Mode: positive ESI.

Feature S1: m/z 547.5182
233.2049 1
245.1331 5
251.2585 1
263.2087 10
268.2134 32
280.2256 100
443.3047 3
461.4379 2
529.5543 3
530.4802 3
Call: Ranked ion formulas (unconfirmed): C35H67N2O2+ (65% of fragment height). The first would be C35H66N2O2 as [M+H]+. Observed at 1325 s.

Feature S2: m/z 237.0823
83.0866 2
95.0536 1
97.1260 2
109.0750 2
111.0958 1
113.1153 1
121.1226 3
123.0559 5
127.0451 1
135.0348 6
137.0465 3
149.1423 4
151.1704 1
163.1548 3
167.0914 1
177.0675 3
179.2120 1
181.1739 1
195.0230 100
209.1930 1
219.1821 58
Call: Probably not a sample metabolite as such: calcium adduct ion, CaC8H21O3S+. This scan alone may not settle the call. Estimated probability 0.91. Observed at 1314 s.

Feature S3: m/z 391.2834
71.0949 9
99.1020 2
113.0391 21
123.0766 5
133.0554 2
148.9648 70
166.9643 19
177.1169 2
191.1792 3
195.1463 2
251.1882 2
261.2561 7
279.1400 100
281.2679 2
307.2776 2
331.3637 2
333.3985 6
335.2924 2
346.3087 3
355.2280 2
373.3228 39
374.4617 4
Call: Best ion formula, uncertain: C24H39O4+. Some main peaks are unassigned, so the spectrum may be mixed. Observed at 1317 s.

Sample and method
Sample origin: Homo sapiens
Mass spectrometer: LTQ Orbitrap Velos
Method: lipidomics, positive mode
Material: Calu-3 2B4 cells
Time: 7 hours
Treatment: MERS-CoV delta4b mutant infection
Title: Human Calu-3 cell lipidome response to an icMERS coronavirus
